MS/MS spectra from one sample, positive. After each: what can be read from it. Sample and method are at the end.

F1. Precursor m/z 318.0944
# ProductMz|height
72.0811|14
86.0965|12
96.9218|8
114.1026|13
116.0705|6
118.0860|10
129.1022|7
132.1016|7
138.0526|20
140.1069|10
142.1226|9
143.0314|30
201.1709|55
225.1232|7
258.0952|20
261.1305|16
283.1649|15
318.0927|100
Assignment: By mass alone: 140.1069 C8H14NO+, 129.1022 C6H13N2O+, 118.0860 C5H12NO2+, 116.0705 C5H10NO2+, 114.1026 C5H12N3+, 86.0965 C5H12N+, 72.0811 C4H10N+. Elutes at 18 s.

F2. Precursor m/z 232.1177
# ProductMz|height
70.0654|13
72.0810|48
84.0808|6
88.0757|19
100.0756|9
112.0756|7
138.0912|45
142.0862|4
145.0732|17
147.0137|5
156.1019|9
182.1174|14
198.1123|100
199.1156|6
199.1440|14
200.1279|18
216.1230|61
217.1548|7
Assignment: Composition C10H18NO5+; not identified further. This scan alone may not settle the call. Elutes at 19 s.

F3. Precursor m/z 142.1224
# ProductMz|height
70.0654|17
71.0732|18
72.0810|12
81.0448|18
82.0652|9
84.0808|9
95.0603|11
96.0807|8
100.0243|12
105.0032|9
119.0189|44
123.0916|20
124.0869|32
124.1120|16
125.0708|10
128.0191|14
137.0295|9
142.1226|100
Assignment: Composition C8H16NO+; not identified further. Elutes at 19 s.

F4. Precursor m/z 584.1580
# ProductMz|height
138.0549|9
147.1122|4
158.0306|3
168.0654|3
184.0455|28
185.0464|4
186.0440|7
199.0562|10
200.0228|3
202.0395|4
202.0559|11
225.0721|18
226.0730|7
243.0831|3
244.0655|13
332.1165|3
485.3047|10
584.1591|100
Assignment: Likely formula C20H35NO16 ([M+K]+, ion C20H35KNO16+). This scan alone may not settle the call. Elutes at 19 s.
Peak formulas, by exact mass: m/z 138.0549 C7H8NO2+; m/z 168.0654 C8H10NO3+; m/z 184.0455 C4H10NO7+; m/z 186.0440 C10H11KO+•; m/z 202.0395 C10H11KO2+•; m/z 202.0559 C4H12NO8+; m/z 244.0655 C6H14NO9+; m/z 584.1591 C20H35KNO16+ precursor

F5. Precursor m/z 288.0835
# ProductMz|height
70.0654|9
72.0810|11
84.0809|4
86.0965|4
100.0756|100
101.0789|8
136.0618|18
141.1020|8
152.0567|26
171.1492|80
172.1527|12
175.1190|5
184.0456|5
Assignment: By mass alone: 136.0618 C5H6N5+, 100.0756 C5H10NO+, 72.0810 C4H10N+, 70.0654 C4H8N+. Elutes at 20 s.

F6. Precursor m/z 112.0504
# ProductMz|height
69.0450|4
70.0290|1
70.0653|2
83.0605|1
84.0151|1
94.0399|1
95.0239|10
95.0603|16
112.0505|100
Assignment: Composition C4H6N3O+; not identified further. Elutes at 20 s.

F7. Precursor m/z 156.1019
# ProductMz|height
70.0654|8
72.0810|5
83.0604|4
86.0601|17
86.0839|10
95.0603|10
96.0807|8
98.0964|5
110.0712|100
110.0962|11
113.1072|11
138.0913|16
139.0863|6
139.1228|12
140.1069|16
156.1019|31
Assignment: Likely formula C8H13NO2 ([M+H]+, ion C8H14NO2+). Elutes at 20 s.

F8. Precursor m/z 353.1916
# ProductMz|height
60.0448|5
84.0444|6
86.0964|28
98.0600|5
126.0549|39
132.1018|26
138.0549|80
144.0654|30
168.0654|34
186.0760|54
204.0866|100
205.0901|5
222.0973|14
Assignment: Ion formula probably C14H29N2O8+. Another ion of the same compound would help confirm this. Elutes at 21 s.
Peak formulas, by exact mass: m/z 60.0448 C2H6NO+; m/z 84.0444 C4H6NO+; m/z 86.0964 C5H12N+; m/z 98.0600 C5H8NO+; m/z 126.0549 C6H8NO2+; m/z 132.1018 C6H14NO2+; m/z 138.0549 C7H8NO2+; m/z 144.0654 C6H10NO3+; m/z 168.0654 C8H10NO3+ (loss of C6H19NO5); m/z 186.0760 C8H12NO4+ (loss of C6H17NO4); m/z 204.0866 C8H14NO5+ (loss of C6H15NO3); m/z 222.0973 C8H16NO6+ (loss of C6H13NO2)

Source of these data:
Organism or sample type: Homo sapiens
Acquired on: Q Exactive
Study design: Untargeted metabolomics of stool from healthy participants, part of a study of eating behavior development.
Material: stool
Extract: ethanol-water (9:1)
Method: C18 RP-UHPLC, Q Exactive, positive mode
Clinical group: healthy
Project: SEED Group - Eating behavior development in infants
Tags: Metabolomics
Accession: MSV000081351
